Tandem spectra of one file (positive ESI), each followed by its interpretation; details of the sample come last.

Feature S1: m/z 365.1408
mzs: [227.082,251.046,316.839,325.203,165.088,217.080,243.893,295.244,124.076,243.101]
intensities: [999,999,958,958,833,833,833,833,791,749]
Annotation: Best ion formula, uncertain: C22H21O5+. May be an in-source fragment. Retention 7.2 min.

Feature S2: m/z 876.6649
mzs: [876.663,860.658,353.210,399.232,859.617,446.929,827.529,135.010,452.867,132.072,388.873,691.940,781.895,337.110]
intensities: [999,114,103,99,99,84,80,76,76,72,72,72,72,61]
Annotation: Composition C44H94NO15+; not identified further. This scan alone may not settle the call. Retention 7.8 min.

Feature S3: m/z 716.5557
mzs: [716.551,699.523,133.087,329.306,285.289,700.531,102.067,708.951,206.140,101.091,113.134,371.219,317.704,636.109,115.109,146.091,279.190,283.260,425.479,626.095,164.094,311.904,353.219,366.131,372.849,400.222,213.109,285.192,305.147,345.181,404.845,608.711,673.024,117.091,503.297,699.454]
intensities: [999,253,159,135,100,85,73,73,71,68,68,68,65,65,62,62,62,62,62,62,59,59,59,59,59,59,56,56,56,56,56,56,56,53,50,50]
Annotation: Best ion formula, uncertain: C36H78NO12+. This scan alone may not settle the call. Retention 7.2 min.

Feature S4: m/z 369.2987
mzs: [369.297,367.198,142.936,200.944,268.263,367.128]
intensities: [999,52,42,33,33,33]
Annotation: Best ion formula, uncertain: C22H41O4+. This scan alone may not settle the call. Retention 7.4 min.

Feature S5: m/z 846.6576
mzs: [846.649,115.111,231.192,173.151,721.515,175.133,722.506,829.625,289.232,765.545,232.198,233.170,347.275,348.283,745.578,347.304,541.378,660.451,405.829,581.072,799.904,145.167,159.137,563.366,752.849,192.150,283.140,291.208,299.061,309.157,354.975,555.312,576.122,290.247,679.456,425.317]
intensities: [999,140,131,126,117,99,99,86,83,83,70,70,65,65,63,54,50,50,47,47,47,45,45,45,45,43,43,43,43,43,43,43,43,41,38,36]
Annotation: Best ion formula, uncertain: C43H92NO14+. This scan alone may not settle the call. Estimated probability 0.62. Retention 7.6 min.
Peak formulas, by exact mass: 115.111 = C7H15O+ | 159.137 = C9H19O2+ | 173.151 = C10H21O2+ | 175.133 = C9H19O3+ | 231.192 = C13H27O3+ | 290.247 = C19H32NO+ | 291.208 = C22H27+ | 425.317 = C32H41+ | 660.451 = C31H66NO13+ | 745.578 = C42H81O10+ | 829.625 = C43H89O14+ (loss of NH3) | 846.649 = precursor

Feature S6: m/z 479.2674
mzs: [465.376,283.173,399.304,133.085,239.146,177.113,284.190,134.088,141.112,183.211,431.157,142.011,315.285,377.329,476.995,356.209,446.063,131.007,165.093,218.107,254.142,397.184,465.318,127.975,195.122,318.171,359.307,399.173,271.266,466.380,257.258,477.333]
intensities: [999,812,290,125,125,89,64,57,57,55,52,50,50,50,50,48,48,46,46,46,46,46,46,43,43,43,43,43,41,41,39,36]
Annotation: Ion C21H44NaO8S+, likely [M+Na]+ of C21H44O8S; structure open. Estimated probability 0.71. Retention 6.9 min.
Peak formulas, by exact mass: 133.085 = C6H13O3+ | 165.093 = C7H17O2S+ | 183.211 = C13H27+ | 195.122 = C8H19O5+ | 283.173 = C12H27O7+ | 315.285 = C19H39O3+ | 399.304 = C21H44NaO5+ (loss of SO3)
Candidates for C21H44O8S [M+Na]+, with the chance of each: CCCCCCCCCCCCCOCCOCCOCCOCCOS(=O)(=O)O: 0.53 | none of these: 0.47

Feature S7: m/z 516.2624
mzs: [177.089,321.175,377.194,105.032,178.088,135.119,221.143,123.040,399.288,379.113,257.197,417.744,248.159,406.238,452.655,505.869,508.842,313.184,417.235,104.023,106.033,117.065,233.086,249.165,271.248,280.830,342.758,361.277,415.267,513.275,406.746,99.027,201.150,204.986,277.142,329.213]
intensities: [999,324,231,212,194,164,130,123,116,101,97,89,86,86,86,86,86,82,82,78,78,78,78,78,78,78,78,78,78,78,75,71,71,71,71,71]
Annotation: Composition C28H38NO8+; not identified further. This scan alone may not settle the call. Estimated probability 0.92. Retention 6.8 min.
Peak formulas, by exact mass: 105.032 = C7H5O+ | 177.089 = C11H13O2+ | 249.165 = C19H21+ | 277.142 = C16H21O4+ | 313.184 = C13H29O8+ | 377.194 = C21H29O6+

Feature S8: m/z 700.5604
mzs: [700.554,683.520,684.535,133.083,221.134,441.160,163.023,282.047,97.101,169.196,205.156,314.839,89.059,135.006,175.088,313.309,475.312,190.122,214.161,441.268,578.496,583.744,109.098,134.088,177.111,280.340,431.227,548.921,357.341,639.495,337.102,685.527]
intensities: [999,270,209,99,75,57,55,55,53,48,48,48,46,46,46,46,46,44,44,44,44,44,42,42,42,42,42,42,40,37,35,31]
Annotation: Best ion formula, uncertain: C36H78NO11+. This scan alone may not settle the call. Retention 7.9 min.

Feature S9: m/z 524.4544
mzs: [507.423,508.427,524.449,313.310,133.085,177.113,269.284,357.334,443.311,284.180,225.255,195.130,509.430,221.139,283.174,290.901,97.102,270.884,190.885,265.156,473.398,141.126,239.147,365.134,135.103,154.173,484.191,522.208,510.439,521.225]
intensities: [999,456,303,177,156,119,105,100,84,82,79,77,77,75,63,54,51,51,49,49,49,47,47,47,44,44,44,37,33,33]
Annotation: Ion C28H62NO7+, likely [M+NH4]+ of C28H58O7; structure open. This scan alone may not settle the call. Estimated probability 0.86. Retention 8.0 min.
Peak formulas, by exact mass: 97.102 = C7H13+ | 141.126 = C9H17O+ | 225.255 = C16H33+ | 239.147 = C10H23O6+ | 269.284 = C18H37O+ | 283.174 = C12H27O7+ | 507.423 = C28H59O7+ (loss of NH3) | 524.449 = precursor
Candidates for C28H58O7 [M+NH4]+, with the chance of each: CCCCCCCCCCCCCCCCOCCOCCOCCOCCOCCOCCO: 0.42 | none of these: 0.58

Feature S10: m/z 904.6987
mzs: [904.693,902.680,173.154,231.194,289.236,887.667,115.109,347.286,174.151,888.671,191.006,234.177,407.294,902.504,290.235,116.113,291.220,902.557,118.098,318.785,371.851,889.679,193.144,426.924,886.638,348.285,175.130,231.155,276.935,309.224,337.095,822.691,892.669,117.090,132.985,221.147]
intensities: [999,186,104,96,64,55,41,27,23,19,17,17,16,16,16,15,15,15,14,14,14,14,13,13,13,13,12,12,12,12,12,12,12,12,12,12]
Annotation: Best ion formula, uncertain: C46H98NO15+. Estimated probability 0.58. Retention 7.9 min.
Peak formulas, by exact mass: 117.090 = C6H13O2+ | 173.154 = C10H21O2+ | 175.130 = C9H19O3+ | 193.144 = C9H21O4+ | 231.155 = C12H23O4+ | 231.194 = C13H27O3+ | 289.236 = C16H33O4+ | 309.224 = C15H33O6+ | 887.667 = C46H95O15+ (loss of NH3) | 904.693 = precursor
Candidates for C46H94O15 [M+NH4]+, with the chance of each: CCCCOCC(C)OCC(C)OCC(C)OCC(C)OCC(C)OCC(C)OCC(C)OCC(C)OCC(C)OCC(C)OCC(C)OCC(C)OCC(C)OCC(C)O: 0.36 | CCCCOC(C)COC(C)COC(C)COC(C)COC(C)COC(C)COC(C)COC(C)COC(C)COC(C)COC(C)COC(C)COC(C)COC(C)CO: 0.14 | none of these: 0.50

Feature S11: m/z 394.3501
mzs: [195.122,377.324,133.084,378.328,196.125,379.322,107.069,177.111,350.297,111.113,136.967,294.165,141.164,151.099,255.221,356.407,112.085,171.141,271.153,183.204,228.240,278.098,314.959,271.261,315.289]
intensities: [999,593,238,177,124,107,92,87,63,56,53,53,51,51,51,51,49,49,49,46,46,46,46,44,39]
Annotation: Best ion formula, uncertain: C21H48NO5+. Estimated probability 0.85. Retention 6.9 min.
Peak formulas, by exact mass: 107.069 = C4H11O3+ | 141.164 = C10H21+ | 195.122 = C8H19O5+ | 377.324 = C21H45O5+ (loss of NH3)
Candidates for C21H44O5 [M+NH4]+, with the chance of each: 2-[2-[2-(2-tridecoxyethoxy)ethoxy]ethoxy]ethanol, CCCCCCCCCCCCCOCCOCCOCCOCCO: 0.11 | none of these: 0.89

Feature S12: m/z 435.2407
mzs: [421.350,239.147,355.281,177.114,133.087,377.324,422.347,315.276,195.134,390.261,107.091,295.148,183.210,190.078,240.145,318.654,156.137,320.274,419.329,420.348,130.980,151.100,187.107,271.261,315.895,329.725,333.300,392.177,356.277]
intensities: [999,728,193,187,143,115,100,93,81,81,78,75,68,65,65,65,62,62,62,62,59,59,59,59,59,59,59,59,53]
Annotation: Best ion formula, uncertain: C19H40NaO7S+. This scan alone may not settle the call. Some main peaks are unassigned, so the spectrum may be mixed. Retention 6.8 min.

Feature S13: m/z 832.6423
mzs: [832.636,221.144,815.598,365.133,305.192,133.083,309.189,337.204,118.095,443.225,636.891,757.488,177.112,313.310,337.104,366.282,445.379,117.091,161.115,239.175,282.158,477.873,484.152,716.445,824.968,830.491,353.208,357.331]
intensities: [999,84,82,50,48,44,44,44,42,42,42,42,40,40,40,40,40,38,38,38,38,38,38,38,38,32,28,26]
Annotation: Best ion formula, uncertain: C42H90NO14+. This scan alone may not settle the call. Estimated probability 0.85. Retention 7.8 min.
Peak formulas, by exact mass: 117.091 = C6H13O2+ | 133.083 = C6H13O3+ | 161.115 = C8H17O3+ | 177.112 = C8H17O4+ | 305.192 = C15H29O6+ | 309.189 = C14H29O7+ | 313.310 = C20H41O2+ | 353.208 = C23H29O3+ | 357.331 = C22H45O3+ | 366.282 = C18H40NO6+ | 443.225 = C22H35O9+ | 445.379 = C33H49+ | 815.598 = C42H87O14+ (loss of NH3) | 832.636 = precursor

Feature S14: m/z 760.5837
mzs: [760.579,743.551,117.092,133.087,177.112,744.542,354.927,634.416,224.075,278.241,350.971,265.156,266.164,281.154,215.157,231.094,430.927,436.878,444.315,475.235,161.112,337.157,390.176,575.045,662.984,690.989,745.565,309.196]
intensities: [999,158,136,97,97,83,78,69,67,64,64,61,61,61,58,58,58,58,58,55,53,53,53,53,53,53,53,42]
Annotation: Best ion formula, uncertain: C38H82NO13+. This scan alone may not settle the call. Retention 7.2 min.

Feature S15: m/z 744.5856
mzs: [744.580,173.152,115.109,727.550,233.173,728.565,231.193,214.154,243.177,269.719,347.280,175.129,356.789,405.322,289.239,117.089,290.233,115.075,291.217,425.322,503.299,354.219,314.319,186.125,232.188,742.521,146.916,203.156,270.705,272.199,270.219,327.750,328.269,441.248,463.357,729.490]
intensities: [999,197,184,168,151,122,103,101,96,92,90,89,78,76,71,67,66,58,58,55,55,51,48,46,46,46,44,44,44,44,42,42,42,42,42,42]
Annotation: Best ion formula, uncertain: C38H82NO12+. This scan alone may not settle the call. Estimated probability 0.85. Retention 7.9 min.
Peak formulas, by exact mass: 115.075 = C6H11O2+ | 115.109 = C7H15O+ | 117.089 = C6H13O2+ | 173.152 = C10H21O2+ | 231.193 = C13H27O3+ | 232.188 = C12H26NO3+ | 233.173 = C12H25O4+ | 270.219 = C19H28N+ | 272.199 = C18H26NO+ | 290.233 = C15H32NO4+ | 291.217 = C15H31O5+ | 503.299 = C22H47O12+ | 727.550 = C38H79O12+ (loss of NH3) | 744.580 = precursor

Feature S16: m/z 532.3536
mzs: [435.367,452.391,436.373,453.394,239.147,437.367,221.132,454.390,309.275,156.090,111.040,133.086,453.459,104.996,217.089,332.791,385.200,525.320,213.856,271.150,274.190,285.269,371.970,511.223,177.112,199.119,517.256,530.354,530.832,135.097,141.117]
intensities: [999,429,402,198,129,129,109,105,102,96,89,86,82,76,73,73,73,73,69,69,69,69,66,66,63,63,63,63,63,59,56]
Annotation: Best ion formula, uncertain: C24H54NO9S+. This scan alone may not settle the call. Retention 7.5 min.

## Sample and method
Source: Homo sapiens
Mass spectrometer: maXis
Study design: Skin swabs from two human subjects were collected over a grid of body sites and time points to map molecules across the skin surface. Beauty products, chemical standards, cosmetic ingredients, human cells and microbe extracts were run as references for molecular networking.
Material: skin swab
Title: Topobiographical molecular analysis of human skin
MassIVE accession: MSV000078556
